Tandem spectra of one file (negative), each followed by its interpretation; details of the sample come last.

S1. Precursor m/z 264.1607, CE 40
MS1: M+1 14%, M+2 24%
{(61.9881,175), (84.0233,82), (102.8499,102), (151.9909,75), (178.0513,788) C9H8NO3- (loss of C6H14), (178.9015,73), (264.1605,999) C15H22NO3- precursor}
Best ion formula, uncertain: C15H22NO3-. Confidence 0.68. RT 1504 s.

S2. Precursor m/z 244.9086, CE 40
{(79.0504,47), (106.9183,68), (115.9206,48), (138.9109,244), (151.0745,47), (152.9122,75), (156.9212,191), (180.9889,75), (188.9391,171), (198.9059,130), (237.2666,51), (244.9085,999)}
Likely inorganic or metal-containing ion. Confidence 0.80. RT 1504 s.

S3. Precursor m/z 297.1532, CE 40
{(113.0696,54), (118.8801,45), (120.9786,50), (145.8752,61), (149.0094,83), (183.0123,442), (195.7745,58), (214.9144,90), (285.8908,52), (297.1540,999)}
Ion formula C16H25O3S-; adduct and structure open. A better scan would help confirm this. The spectrum may be mixed. RT 1511 s.

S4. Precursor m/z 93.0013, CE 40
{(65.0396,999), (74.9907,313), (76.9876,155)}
Best ion formula, uncertain: C2H5O2S-. Another ion of the same compound would help confirm this. The spectrum may be mixed. RT 1510 s.

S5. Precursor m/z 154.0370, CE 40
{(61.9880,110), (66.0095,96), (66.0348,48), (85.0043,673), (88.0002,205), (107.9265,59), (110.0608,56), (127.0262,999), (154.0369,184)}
Precursor loses HCN to 127.0262. No formula scored well. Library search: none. The spectrum may be mixed. RT 1519 s.

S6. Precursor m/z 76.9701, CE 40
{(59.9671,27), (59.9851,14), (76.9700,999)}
Likely inorganic or metal-containing ion. A better scan would help confirm this. Confidence 0.78. RT 1510 s.

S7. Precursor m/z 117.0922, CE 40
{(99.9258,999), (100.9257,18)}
Best ion formula, uncertain: C6H13O2-. The spectrum may be mixed. RT 1514 s.

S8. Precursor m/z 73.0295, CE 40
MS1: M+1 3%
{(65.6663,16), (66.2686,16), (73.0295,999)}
Ion formula C3H5O2-; adduct and structure open. Possibly formed in the source. RT 1517 s.

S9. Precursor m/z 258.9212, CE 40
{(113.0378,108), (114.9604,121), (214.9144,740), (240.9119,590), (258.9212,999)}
Likely inorganic or metal-containing ion. Confidence 0.65. RT 1515 s.

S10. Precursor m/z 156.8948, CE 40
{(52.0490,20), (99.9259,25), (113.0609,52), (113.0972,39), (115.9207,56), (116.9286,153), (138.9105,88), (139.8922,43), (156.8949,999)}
Likely inorganic or metal-containing ion. Confidence 0.80. The spectrum may be mixed. RT 1512 s.

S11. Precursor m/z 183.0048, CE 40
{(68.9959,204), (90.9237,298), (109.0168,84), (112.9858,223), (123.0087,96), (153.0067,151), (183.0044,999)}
Ion formula C6H3N2O5-; adduct and structure open. The spectrum may be mixed. RT 1506 s.

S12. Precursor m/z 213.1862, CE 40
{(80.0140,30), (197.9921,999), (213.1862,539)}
Best ion formula, uncertain: C13H25O2-. A better scan would help confirm this. The spectrum may be mixed. RT 1505 s.

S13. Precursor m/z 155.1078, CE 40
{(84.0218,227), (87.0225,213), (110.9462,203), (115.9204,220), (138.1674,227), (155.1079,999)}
C9H15O2-; most likely C9H16O2 as [M-H]-. No structure assigned. The spectrum may be mixed. RT 1505 s.

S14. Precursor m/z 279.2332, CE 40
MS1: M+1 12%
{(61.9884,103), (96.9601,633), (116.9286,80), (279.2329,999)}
Best ion formula, uncertain: C18H31O2-. RT 1508 s.

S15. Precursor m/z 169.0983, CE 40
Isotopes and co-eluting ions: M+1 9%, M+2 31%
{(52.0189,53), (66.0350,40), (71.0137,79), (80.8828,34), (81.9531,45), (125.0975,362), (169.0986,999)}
Ion formula C8H13N2O2-; adduct and structure open. RT 1503 s.

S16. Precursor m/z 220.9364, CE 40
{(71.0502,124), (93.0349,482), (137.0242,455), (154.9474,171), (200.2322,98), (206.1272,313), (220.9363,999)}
No formula scored well. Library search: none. The spectrum may be mixed. RT 1520 s.

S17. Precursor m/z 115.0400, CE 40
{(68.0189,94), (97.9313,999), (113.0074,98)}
Best ion formula, uncertain: C5H7O3-. The spectrum may be mixed. RT 1509 s.

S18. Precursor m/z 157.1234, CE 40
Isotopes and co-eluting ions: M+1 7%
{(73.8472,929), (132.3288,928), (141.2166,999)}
Best ion formula, uncertain: C9H17O2-. A better scan would help confirm this. Much of the strong signal is not assigned to this ion. RT 1511 s.

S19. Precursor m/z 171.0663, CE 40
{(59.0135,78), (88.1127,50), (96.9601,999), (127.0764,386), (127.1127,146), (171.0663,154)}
Ion formula C8H11O4-; adduct and structure open. The spectrum may be mixed. RT 1518 s.

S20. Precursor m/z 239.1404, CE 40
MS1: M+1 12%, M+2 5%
{(61.9882,35), (85.0141,34), (85.0657,161) C5H9O-, (116.9285,111), (126.0924,657) C7H12NO-, (207.0411,56), (220.8611,45), (221.9227,32), (223.0288,214), (239.1410,999) C12H19N2O3- precursor}
Best ion formula, uncertain: C12H19N2O3-. Confidence 0.62. RT 1507 s.

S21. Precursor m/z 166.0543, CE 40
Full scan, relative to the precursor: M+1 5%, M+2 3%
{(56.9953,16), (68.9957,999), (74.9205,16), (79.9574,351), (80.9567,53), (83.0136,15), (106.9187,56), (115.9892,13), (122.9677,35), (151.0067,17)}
Best ion formula, uncertain: C5H12NO3S-. A better scan would help confirm this. Much of the strong signal is not assigned to this ion. RT 1511 s.

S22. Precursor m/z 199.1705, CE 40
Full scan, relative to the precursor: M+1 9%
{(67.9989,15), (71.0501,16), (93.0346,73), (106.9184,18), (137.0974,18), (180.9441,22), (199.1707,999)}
C12H23O2-; most likely C12H24O2 as [M-H]-. No structure assigned. RT 1508 s.

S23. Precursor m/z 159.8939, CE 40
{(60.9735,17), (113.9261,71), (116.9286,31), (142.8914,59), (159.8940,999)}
Likely inorganic or metal-containing ion. Confidence 0.80. RT 1509 s.

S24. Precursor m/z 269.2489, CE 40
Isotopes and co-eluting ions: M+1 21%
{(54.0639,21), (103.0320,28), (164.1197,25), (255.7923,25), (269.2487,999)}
Best ion formula, uncertain: C17H33O2-. RT 1505 s.

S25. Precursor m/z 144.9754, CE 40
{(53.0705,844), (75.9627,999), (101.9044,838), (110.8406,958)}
Likely inorganic or metal-containing ion. Confidence 0.65. RT 1521 s.

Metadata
Mass spectrometer: Thermo Q Exactive HF-X Orbitrap
This injection: run type: pooled QC; method: negative ion data-dependent MS/MS; material: Blood (serum); chromatography: HILIC; SeQuant ZIC- pHILIC (150 x 2.1mm,5um)
Project: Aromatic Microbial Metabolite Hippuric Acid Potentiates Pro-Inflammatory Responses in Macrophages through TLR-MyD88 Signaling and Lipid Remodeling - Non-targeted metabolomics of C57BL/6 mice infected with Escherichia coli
